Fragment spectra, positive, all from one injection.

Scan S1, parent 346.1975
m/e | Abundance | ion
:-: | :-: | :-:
86.0965 | 100 | C5H12N+
87.9421 | 4 | 
118.0862 | 10 | C5H12NO2+
132.1017 | 5 | C6H14NO2+
183.1129 | 30 | C9H15N2O2+
187.1071 | 9 | C8H15N2O3+
201.1233 | 29 | C9H17N2O3+
229.1184 | 9 | C10H17N2O4+
230.1235 | 5 | 
233.1132 | 23 | C9H17N2O5+
272.9249 | 5 | 
Interpretation: [M+H]+ of C15H27N3O6; a weak lead is Leu-Asp-Val, CC(C)CC(N)C(=O)NC(CC(=O)O)C(=O)NC(C(=O)O)C(C)C or something close to it. Confidence 0.51. tR 5.3 min.
Candidates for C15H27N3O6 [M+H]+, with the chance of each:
  Leu-Asp-Val, CC(C)CC(N)C(=O)NC(CC(=O)O)C(=O)NC(C(=O)O)C(C)C (0.22)
  Ile-Asp-Val, CCC(C)C(N)C(=O)NC(CC(=O)O)C(=O)NC(C(=O)O)C(C)C (0.04)
  something else (0.74)

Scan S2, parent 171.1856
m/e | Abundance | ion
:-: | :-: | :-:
89.0709 | 4 | 
100.1121 | 100 | C6H14N+
101.1154 | 11 | 
128.1433 | 3 | 
142.1466 | 11 | 
171.1857 | 7 | precursor
Interpretation: Ion C10H23N2+, likely [M+H]+ of C10H22N2; structure open. Confidence 0.88. tR 5.6 min.

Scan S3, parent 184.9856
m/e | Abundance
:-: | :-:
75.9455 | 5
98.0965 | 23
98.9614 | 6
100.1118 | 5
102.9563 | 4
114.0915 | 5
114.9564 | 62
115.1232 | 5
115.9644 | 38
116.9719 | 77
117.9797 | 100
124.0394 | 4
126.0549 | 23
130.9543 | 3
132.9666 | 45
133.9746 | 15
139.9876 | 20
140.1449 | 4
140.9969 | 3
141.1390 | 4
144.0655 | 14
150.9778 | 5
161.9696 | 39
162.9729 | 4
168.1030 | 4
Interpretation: Likely inorganic or metal-containing ion. Confidence 0.80. tR 5.5 min.

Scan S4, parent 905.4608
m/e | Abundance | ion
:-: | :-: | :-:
86.0963 | 36 | C5H12N+
103.1359 | 5 | 
185.0925 | 20 | C8H13N2O3+
213.0870 | 100 | C9H13N2O4+
254.9304 | 5 | 
298.1410 | 5 | C14H16N7O+
298.1768 | 7 | 
326.1702 | 40 | C15H24N3O5+
337.1677 | 4 | 
384.8539 | 4 | 
399.9488 | 4 | 
590.3170 | 7 | 
899.6079 | 5 | 
Interpretation: Ion C42H65N8O14+, likely [M+H]+ of C42H64N8O14; structure open. Confidence 0.72. tR 5.3 min.

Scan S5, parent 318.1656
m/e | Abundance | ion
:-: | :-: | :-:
84.0444 | 8 | C4H6NO+
86.0965 | 51 | C5H12N+
96.0436 | 5 | C5H6NO+
102.0402 | 6 | 
102.0547 | 32 | C4H8NO2+
124.0392 | 35 | C6H6NO2+
132.1019 | 46 | C6H14NO2+
141.0659 | 91 | C6H9N2O2+
148.1792 | 6 | 
155.8420 | 6 | 
159.0764 | 100 | C6H11N2O3+
160.0795 | 8 | 
187.0712 | 84 | C7H11N2O4+
188.0745 | 6 | 
243.1325 | 7 | 
267.0320 | 6 | 
Interpretation: [M+H]+ of C13H23N3O6; a weak lead is Gly-Glu-Leu, CC(C)CC(NC(=O)C(CCC(=O)O)NC(=O)CN)C(=O)O or something close to it. Confidence 0.51. tR 5.3 min.
Candidates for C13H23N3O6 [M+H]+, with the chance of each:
  Gly-Glu-Leu, CC(C)CC(NC(=O)C(CCC(=O)O)NC(=O)CN)C(=O)O (0.33)
  Gly-Glu-Ile, CCC(C)C(NC(=O)C(CCC(=O)O)NC(=O)CN)C(=O)O (0.09)
  something else (0.58)

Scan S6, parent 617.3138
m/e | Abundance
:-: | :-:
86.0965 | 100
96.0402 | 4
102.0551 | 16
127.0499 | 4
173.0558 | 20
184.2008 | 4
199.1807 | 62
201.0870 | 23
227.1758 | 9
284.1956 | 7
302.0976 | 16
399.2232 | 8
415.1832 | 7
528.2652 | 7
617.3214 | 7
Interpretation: Low-mass fragments fit 173.0558 C6H9N2O4+, 102.0551 C4H8NO2+, 86.0965 C5H12N+. Possible markers: 86.0965 (leucine or isoleucine immonium). Candidate ion formulas, none certain: C26H45N6O11+ 0.23. tR 5.3 min.

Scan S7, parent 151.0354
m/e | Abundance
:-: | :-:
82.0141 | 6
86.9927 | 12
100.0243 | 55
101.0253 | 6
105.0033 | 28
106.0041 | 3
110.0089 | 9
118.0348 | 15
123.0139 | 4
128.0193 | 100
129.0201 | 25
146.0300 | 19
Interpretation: Reads as magnesium adduct ion (MgC5H7N2O2+). Confidence 0.79. tR 5.6 min.

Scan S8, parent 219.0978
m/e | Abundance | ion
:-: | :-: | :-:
84.0446 | 17 | C4H6NO+
102.0550 | 7 | C4H8NO2+
130.0500 | 29 | C5H8NO3+
148.0605 | 100 | C5H10NO4+
149.0645 | 8 | 
177.0611 | 7 | 
Interpretation: [M+H]+ of C8H14N2O5; probably Alanine glutamate, CC(N)C(=O)NC(CCC(=O)O)C(=O)O or a near isomer. Confidence 0.81. tR 5.5 min.
Candidates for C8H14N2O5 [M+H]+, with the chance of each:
  Alanine glutamate, CC(N)C(=O)NC(CCC(=O)O)C(=O)O (0.81)
  something else (0.19)

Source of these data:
Source: Homo sapiens
Acquired on: Q Exactive
Sample: clinical group: cystic fibrosis; treatment: tobramycin; method: HILIC positive DDA Q Exactive; extract: methanol, then water/methanol 4:1; material: sputum
Title: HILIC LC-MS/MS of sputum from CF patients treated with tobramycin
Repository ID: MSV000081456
